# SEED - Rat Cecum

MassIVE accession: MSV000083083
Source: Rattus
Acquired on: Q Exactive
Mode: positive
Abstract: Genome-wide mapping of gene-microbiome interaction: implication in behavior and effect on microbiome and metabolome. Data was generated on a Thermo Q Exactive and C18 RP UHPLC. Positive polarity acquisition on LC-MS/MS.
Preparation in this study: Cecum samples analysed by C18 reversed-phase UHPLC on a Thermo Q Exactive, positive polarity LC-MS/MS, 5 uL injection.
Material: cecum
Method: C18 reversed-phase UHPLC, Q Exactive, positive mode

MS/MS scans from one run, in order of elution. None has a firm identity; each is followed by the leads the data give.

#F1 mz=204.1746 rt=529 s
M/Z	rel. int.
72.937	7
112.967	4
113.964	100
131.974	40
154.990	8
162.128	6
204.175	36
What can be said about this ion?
Best ion formula, uncertain: C14H22N+. The call may need more than this one scan. Some main peaks are unassigned, so the spectrum may be mixed.

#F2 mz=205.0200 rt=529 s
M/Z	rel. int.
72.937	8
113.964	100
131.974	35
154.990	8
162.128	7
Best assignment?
Likely inorganic or metal-containing ion.

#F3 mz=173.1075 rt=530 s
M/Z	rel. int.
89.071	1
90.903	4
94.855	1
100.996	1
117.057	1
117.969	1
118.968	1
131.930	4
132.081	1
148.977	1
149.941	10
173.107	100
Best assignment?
Likely inorganic or metal-containing ion.

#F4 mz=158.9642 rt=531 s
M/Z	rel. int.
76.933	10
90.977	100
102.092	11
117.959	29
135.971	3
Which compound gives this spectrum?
Likely inorganic or metal-containing ion.

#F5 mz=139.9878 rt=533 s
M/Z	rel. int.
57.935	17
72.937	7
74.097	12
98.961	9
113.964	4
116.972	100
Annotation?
Likely inorganic or metal-containing ion. A better scan would help confirm this.

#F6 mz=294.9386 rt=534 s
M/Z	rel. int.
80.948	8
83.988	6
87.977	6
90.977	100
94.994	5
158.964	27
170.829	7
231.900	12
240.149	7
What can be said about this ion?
Likely inorganic or metal-containing ion.

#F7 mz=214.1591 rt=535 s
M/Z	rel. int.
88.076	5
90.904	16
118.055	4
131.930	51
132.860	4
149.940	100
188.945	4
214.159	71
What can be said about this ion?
Likely inorganic or metal-containing ion.

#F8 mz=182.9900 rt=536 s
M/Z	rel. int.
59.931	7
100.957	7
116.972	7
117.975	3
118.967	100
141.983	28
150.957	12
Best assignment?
Likely inorganic or metal-containing ion.

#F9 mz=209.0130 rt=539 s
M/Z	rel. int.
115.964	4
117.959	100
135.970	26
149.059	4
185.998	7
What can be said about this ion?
Likely inorganic or metal-containing ion.

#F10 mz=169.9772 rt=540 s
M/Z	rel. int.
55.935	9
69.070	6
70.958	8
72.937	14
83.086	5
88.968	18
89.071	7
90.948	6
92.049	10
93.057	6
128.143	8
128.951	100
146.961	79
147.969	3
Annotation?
Likely inorganic or metal-containing ion.

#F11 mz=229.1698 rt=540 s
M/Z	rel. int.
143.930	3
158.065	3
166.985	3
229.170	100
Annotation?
Best ion formula, uncertain: C15H21N2+. A better scan would help confirm this.

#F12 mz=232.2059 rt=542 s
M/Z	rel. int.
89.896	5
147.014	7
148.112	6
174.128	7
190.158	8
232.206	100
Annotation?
C16H26N+; most likely C16H25N as [M+H]+. No structure assigned.
Assigned peaks: 232.206 precursor; 190.158 C13H20N+ (C3H6 lost); 174.128 C12H16N+ (C4H10 lost); 148.112 C10H14N+ (C6H12 lost)
Candidates for C16H25N [M+H]+, with the chance of each: 2,4-dimethyl-6-(2,2,6-trimethylcyclohexyl)pyridine, Cc1cc(C)nc(C2C(C)CCCC2(C)C)c1 (5%); 2-methyl-1,6-di(propan-2-yl)-3,4-dihydro-2H-quinoline, CC(C)c1ccc2c(c1)CCC(C)N2C(C)C (4%); N-[2,6-di(propan-2-yl)phenyl]-2-methylpropan-1-imine, CC(C)C=Nc1c(C(C)C)cccc1C(C)C (4%); none of these (87%)

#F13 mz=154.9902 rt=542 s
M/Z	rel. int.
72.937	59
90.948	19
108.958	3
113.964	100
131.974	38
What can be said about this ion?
Likely inorganic or metal-containing ion.

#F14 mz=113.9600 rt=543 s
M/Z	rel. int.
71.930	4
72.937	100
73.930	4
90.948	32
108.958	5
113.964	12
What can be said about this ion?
Likely inorganic or metal-containing ion.

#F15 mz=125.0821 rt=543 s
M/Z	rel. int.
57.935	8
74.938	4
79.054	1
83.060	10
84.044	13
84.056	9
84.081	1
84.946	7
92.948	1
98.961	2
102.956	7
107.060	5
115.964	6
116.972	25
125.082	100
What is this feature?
Fragments with one fitting formula: 84.056 C3H6N3+, 84.044 C4H6NO+, 83.060 C4H7N2+. Often a marker: 84.044 (glutamate or glutamine fragment); isomers are possible. No formula scored well. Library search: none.
